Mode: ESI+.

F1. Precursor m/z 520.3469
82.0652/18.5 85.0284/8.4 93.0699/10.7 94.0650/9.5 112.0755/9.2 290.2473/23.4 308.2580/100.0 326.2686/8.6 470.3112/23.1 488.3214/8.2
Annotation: C26H50NO9+; most likely C26H49NO9 as [M+H]+. No structure assigned. Elutes at 275 s.
Annotated peaks: 488.3214: C25H46NO8+ (loss of CH4O); 470.3112: C25H44NO7+ (loss of CH6O2); 326.2686: C19H36NO3+ (loss of C7H14O6); 308.2580: C19H34NO2+; 112.0755: C6H10NO+; 94.0650: C6H8N+; 93.0699: C7H9+; 85.0284: C4H5O2+; 82.0652: C5H8N+

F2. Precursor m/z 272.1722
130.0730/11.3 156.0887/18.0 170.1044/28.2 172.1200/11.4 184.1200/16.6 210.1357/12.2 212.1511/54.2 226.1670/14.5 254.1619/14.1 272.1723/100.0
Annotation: Ion formula C18H23O2+; adduct and structure open. The selected precursor is its M+1 isotope peak. Elutes at 276 s.

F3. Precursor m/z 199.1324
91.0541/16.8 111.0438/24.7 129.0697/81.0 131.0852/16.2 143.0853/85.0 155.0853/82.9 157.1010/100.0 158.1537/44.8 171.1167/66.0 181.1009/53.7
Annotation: Ion formula C11H19O3+; adduct and structure open. This scan alone may not settle the call. Elutes at 278 s.

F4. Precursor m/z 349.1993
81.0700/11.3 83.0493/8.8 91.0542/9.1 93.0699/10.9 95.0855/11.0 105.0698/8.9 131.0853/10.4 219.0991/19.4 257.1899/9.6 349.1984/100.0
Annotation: Tentative composition C18H30NaO5+. This ion alone may not settle the call. Elutes at 281 s.
Annotated peaks: 349.1984: C18H30NaO5+ (precursor); 257.1899: C18H25O+ (loss of H5NaO4); 219.0991: C11H16NaO3+ (loss of C7H14O2); 131.0853: C10H11+; 105.0698: C8H9+; 95.0855: C7H11+; 93.0699: C7H9+; 91.0542: C7H7+; 83.0493: C5H7O+; 81.0700: C6H9+

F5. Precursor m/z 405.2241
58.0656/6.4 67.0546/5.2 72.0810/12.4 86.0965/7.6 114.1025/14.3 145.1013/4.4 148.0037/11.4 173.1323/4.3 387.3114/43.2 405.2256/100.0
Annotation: By mass alone: 173.1323 C13H17+, 114.1025 C5H12N3+, 86.0965 C5H12N+, 72.0810 C4H10N+, 67.0546 C5H7+. Elutes at 282 s.

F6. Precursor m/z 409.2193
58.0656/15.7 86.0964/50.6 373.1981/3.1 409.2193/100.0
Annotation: By mass alone: 86.0964 C5H12N+, 58.0656 C3H8N+. Elutes at 283 s.

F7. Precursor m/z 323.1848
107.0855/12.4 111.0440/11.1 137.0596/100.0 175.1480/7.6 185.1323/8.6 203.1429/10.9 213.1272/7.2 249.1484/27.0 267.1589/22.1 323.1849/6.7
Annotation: C18H27O5+; most likely C18H26O5 as [M+H]+. No structure assigned. Elutes at 286 s.
Annotated peaks: 323.1849: C18H27O5+ (precursor); 267.1589: C15H23O4+ (loss of C3H4O); 249.1484: C15H21O3+ (loss of C3H6O2); 213.1272: C15H17O+ (loss of C3H10O4); 203.1429: C14H19O+ (loss of C4H8O4); 185.1323: C14H17+ (loss of C4H10O5); 175.1480: C13H19+ (loss of C5H8O5); 137.0596: C8H9O2+ (loss of C10H18O3); 111.0440: C6H7O2+; 107.0855: C8H11+

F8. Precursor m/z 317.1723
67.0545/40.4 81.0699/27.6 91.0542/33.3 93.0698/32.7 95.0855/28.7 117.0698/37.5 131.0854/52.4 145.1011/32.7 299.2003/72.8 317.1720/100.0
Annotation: Ion formula C17H26NaO4+; adduct and structure open. This ion alone may not settle the call. Elutes at 287 s.
Annotated peaks: 317.1720: C17H26NaO4+ (precursor); 131.0854: C10H11+ (loss of C7H15NaO4); 117.0698: C9H9+; 95.0855: C7H11+; 93.0698: C7H9+; 91.0542: C7H7+; 81.0699: C6H9+; 67.0545: C5H7+

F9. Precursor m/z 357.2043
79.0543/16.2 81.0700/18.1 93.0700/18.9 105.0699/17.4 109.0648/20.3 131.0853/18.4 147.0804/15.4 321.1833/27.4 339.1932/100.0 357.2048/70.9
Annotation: Ion formula C22H29O4+; adduct and structure open. Elutes at 287 s.
Annotated peaks: 357.2048: C22H29O4+ (precursor); 147.0804: C10H11O+; 131.0853: C10H11+; 109.0648: C7H9O+; 105.0699: C8H9+; 93.0700: C7H9+; 81.0700: C6H9+; 79.0543: C6H7+

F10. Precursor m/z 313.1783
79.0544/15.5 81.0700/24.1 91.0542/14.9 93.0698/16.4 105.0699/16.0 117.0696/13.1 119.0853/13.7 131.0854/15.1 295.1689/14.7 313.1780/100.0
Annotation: Tentative composition C20H25O3+. Elutes at 288 s.
Annotated peaks: 313.1780: C20H25O3+ (precursor); 295.1689: C20H23O2+ (loss of H2O); 131.0854: C10H11+ (loss of C10H14O3); 119.0853: C9H11+ (loss of C11H14O3); 117.0696: C9H9+ (loss of C11H16O3); 105.0699: C8H9+; 93.0698: C7H9+; 91.0542: C7H7+; 81.0700: C6H9+; 79.0544: C6H7+

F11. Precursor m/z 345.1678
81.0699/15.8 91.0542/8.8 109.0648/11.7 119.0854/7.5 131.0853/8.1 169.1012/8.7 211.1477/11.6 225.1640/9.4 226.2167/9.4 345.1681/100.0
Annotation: By mass alone: 169.1012 C13H13+, 131.0853 C10H11+, 119.0854 C9H11+, 109.0648 C7H9O+, 91.0542 C7H7+, 81.0699 C6H9+. Elutes at 290 s.

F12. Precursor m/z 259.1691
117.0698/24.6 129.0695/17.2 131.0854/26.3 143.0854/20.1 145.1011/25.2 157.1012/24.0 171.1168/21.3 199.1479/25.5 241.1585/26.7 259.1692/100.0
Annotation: Mass differences fit H2O to 241.1585, C2H4O2 to 199.1479. By mass alone: 171.1168 C13H15+, 157.1012 C12H13+, 143.0854 C11H11+, 131.0854 C10H11+, 129.0695 C10H9+, 117.0698 C9H9+. Elutes at 292 s.

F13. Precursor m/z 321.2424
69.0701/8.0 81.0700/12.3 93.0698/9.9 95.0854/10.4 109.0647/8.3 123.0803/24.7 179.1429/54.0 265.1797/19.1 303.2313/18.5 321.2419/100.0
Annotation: A weak lead: FA 20:4;O, C20H32O3, [M+H]+. Elutes at 292 s.
Annotated peaks: 321.2419: C20H33O3+ (precursor); 303.2313: C20H31O2+ (loss of H2O); 265.1797: C16H25O3+ (loss of C4H8); 179.1429: C12H19O+ (loss of C8H14O2); 123.0803: C8H11O+ (loss of C12H22O2); 109.0647: C7H9O+; 95.0854: C7H11+; 93.0698: C7H9+; 81.0700: C6H9+; 69.0701: C5H9+

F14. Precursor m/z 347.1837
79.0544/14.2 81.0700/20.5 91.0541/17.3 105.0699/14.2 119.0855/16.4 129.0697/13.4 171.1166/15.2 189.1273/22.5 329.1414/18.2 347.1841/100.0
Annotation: Tentative composition C20H27O5+. Elutes at 294 s.
Annotated peaks: 347.1841: C20H27O5+ (precursor); 189.1273: C13H17O+ (loss of C7H10O4); 171.1166: C13H15+ (loss of C7H12O5); 129.0697: C10H9+; 119.0855: C9H11+; 105.0699: C8H9+; 91.0541: C7H7+; 81.0700: C6H9+; 79.0544: C6H7+

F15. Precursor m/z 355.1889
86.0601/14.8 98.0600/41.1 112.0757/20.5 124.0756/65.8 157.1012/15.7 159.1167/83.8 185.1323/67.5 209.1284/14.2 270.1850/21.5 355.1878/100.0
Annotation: Tentative composition C20H28NaO4+. This scan alone may not settle the call. Elutes at 295 s.

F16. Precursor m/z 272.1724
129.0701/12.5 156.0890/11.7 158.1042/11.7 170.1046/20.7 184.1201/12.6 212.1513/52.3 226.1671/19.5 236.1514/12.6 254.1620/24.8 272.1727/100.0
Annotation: Ion formula C18H23O2+; adduct and structure open. The selected precursor is its M+1 isotope peak. Elutes at 302 s.

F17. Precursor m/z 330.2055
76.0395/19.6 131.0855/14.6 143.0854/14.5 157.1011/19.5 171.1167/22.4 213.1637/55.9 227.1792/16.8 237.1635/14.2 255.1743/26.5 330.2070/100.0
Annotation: Tentative composition C20H28NO3+. Elutes at 305 s.
Annotated peaks: 330.2070: C20H28NO3+ (precursor); 255.1743: C18H23O+ (loss of C2H5NO2); 237.1635: C18H21+ (loss of C2H7NO3); 227.1792: C17H23+ (loss of C3H5NO3); 213.1637: C16H21+ (loss of C4H7NO3); 171.1167: C13H15+ (loss of C7H13NO3); 157.1011: C12H13+ (loss of C8H15NO3); 143.0854: C11H11+ (loss of C9H17NO3); 131.0855: C10H11+ (loss of C10H17NO3); 76.0395: C2H6NO2+

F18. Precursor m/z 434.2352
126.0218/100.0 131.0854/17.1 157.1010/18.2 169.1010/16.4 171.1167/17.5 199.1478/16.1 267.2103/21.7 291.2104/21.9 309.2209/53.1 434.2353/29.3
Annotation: A weak lead: FA 22:6;O amide of taurine, C24H37NO5S, [M+H-H2O]+. Elutes at 311 s.
Annotated peaks: 434.2353: C24H36NO4S+ (precursor); 309.2209: C22H29O+ (loss of C2H7NO3S); 291.2104: C22H27+ (loss of C2H9NO4S); 267.2103: C20H27+ (loss of C4H9NO4S); 199.1478: C15H19+; 171.1167: C13H15+; 169.1010: C13H13+; 157.1010: C12H13+; 131.0854: C10H11+; 126.0218: C2H8NO3S+

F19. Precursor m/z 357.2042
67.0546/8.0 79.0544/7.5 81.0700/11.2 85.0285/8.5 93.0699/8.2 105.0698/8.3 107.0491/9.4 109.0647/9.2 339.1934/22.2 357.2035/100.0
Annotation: C20H30NaO4+; most likely C20H30O4 as [M+Na]+. No structure assigned. This ion alone may not settle the call. Elutes at 312 s.
Annotated peaks: 357.2035: C20H30NaO4+ (precursor); 339.1934: C20H28NaO3+ (loss of H2O); 109.0647: C7H9O+; 107.0491: C7H7O+; 105.0698: C8H9+; 93.0699: C7H9+; 85.0285: C4H5O2+; 81.0700: C6H9+; 79.0544: C6H7+; 67.0546: C5H7+

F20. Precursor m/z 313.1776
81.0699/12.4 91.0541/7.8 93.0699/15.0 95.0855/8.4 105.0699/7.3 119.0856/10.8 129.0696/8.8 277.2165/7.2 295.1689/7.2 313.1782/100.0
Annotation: Tentative composition C20H25O3+. Elutes at 314 s.
Annotated peaks: 313.1782: C20H25O3+ (precursor); 295.1689: C20H23O2+ (loss of H2O); 129.0696: C10H9+ (loss of C10H16O3); 119.0856: C9H11+ (loss of C11H14O3); 105.0699: C8H9+; 95.0855: C7H11+; 93.0699: C7H9+; 91.0541: C7H7+; 81.0699: C6H9+

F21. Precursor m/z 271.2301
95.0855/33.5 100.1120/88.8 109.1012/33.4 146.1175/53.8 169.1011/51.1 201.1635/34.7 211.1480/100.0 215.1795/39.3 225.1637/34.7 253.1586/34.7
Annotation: No confident match or formula. Elutes at 315 s.

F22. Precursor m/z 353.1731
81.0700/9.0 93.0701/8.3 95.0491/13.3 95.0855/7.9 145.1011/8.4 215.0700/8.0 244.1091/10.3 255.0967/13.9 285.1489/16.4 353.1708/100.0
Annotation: Tentative composition C20H26NaO4+. This ion alone may not settle the call. Elutes at 315 s.
Annotated peaks: 353.1708: C20H26NaO4+ (precursor); 285.1489: C18H21O3+ (loss of C2H5NaO); 244.1091: C15H16O3+•; 215.0700: C13H11O3+ (loss of C7H15NaO); 95.0855: C7H11+; 95.0491: C6H7O+; 93.0701: C7H9+; 81.0700: C6H9+

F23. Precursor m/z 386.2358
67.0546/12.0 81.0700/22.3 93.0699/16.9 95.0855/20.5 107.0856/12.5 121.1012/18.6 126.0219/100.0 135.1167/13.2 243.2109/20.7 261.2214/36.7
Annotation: A weak lead: FA 18:3 amide of taurine, C20H35NO4S, [M+H]+. Elutes at 317 s.
Annotated peaks: 261.2214: C18H29O+ (loss of C2H7NO3S); 243.2109: C18H27+ (loss of C2H9NO4S); 135.1167: C10H15+; 126.0219: C2H8NO3S+; 121.1012: C9H13+; 107.0856: C8H11+; 95.0855: C7H11+; 93.0699: C7H9+; 81.0700: C6H9+; 67.0546: C5H7+

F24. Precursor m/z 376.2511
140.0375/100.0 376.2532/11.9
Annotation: C19H38NO4S+; most likely C19H37NO4S as [M+H]+. No structure assigned. Elutes at 319 s.
Annotated peaks: 376.2532: C19H38NO4S+ (precursor); 140.0375: C3H10NO3S+
Structure candidates for C19H37NO4S [M+H]+, most likely first: 0.56 2-[[(Z)-hexadec-9-enoyl]-methylamino]ethanesulfonic acid, CCCCCCC=CCCCCCCCC(=O)N(C)CCS(=O)(=O)O; 0.44 other

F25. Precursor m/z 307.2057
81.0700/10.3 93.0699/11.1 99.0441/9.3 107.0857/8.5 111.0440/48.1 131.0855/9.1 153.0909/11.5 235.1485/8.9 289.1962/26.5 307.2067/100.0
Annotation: Ion formula C22H27O+; adduct and structure open. This scan alone may not settle the call. Elutes at 321 s.
Annotated peaks: 307.2067: C22H27O+ (precursor); 235.1485: C18H19+ (loss of C4H8O); 131.0855: C10H11+ (loss of C12H16O); 107.0857: C8H11+; 93.0699: C7H9+; 81.0700: C6H9+

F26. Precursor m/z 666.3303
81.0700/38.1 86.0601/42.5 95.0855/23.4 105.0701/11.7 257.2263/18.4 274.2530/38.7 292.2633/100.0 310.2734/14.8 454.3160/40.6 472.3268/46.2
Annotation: Formula candidates: C34H52NO10S+ (score 0.62, explains 100%). If C34H52NO10S+: fragment formulas: 472.3268 C25H46NO7+, 454.3160 C25H44NO6+, 310.2734 C19H36NO2+, 292.2633 C19H34NO+, 274.2530 C19H32N+, 257.2263 C19H29+, 105.0701 C8H9+, 95.0855 C7H11+, 86.0601 C4H8NO+, 81.0700 C6H9+. Elutes at 322 s.

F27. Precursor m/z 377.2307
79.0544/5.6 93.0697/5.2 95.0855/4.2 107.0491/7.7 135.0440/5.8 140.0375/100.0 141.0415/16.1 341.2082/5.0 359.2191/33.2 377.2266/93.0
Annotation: Mass differences fit H2O to 359.2191. By mass alone: 107.0491 C7H7O+, 93.0697 C7H9+, 79.0544 C6H7+. Elutes at 324 s.

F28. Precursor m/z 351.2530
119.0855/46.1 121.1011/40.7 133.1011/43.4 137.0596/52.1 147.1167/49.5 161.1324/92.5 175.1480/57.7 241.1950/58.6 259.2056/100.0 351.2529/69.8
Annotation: Probably MG 18:4, C21H34O4, as [M+H]+. Elutes at 325 s.
Annotated peaks: 351.2529: C21H35O4+ (precursor); 259.2056: C18H27O+ (loss of C3H8O3); 241.1950: C18H25+ (loss of C3H10O4); 175.1480: C13H19+ (loss of C8H16O4); 161.1324: C12H17+ (loss of C9H18O4); 147.1167: C11H15+; 137.0596: C8H9O2+; 133.1011: C10H13+; 121.1011: C9H13+; 119.0855: C9H11+

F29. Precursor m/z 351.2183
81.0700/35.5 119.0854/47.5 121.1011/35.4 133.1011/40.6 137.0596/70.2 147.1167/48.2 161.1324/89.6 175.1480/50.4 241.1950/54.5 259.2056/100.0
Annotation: By mass alone: 161.1324 C12H17+, 147.1167 C11H15+, 137.0596 C8H9O2+, 133.1011 C10H13+, 121.1011 C9H13+, 119.0854 C9H11+, 81.0700 C6H9+. Elutes at 326 s.

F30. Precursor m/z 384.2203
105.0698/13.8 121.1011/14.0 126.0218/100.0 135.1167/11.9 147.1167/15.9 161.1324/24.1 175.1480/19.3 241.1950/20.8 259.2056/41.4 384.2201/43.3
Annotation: A weak lead: FA 18:4 amide of taurine, C20H33NO4S, [M+H]+. Elutes at 328 s.
Annotated peaks: 384.2201: C20H34NO4S+ (precursor); 259.2056: C18H27O+ (loss of C2H7NO3S); 241.1950: C18H25+ (loss of C2H9NO4S); 175.1480: C13H19+; 161.1324: C12H17+; 147.1167: C11H15+; 135.1167: C10H15+; 126.0218: C2H8NO3S+; 121.1011: C9H13+; 105.0698: C8H9+

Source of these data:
Source given for the study: environmental samples
Mass spectrometer: Q Exactive
Preparation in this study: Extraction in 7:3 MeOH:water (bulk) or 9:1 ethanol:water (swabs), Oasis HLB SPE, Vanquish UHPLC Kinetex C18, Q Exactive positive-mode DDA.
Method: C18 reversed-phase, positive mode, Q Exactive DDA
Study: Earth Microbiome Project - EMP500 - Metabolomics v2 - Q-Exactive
